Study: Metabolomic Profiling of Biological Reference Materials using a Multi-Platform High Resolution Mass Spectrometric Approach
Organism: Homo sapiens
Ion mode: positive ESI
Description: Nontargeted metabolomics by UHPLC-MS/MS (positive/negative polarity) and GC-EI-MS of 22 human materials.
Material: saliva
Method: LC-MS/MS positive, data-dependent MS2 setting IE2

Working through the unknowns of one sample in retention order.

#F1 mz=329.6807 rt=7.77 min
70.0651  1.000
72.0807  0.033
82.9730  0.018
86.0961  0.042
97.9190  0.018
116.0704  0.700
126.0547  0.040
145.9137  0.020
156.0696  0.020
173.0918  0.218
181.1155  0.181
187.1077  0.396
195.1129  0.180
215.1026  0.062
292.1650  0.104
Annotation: Small ions: 116.0704 C5H10NO2+, 70.0651 C4H8N+. Commonly read as 70.0651 (proline immonium), though other structures fit. No formula scored well. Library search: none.

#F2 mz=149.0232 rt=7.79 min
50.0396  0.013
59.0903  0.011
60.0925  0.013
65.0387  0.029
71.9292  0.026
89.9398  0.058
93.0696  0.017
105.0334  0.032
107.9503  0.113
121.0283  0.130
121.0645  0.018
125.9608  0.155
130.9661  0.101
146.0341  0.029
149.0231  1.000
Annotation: Likely inorganic or metal-containing ion.

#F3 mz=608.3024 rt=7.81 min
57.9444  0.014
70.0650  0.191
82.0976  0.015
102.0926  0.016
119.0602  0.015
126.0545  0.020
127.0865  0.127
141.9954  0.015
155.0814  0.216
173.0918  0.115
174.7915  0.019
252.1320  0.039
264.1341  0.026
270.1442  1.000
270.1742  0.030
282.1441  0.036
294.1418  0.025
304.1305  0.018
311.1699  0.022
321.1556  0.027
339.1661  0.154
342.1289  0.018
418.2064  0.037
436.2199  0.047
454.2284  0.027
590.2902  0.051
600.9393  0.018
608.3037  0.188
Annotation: Likely formula C27H41N7O9 ([M+H]+, ion C27H42N7O9+). Class: Polypeptides.
Peak formulas, by exact mass: 70.0650 C4H8N+; 127.0865 C6H11N2O+; 155.0814 C7H11N2O2+; 173.0918 C7H13N2O3+; 270.1442 C12H20N3O4+; 339.1661 C15H23N4O5+; 590.2902 C27H40N7O8+ (H2O lost); 608.3037 C27H42N7O9+ precursor
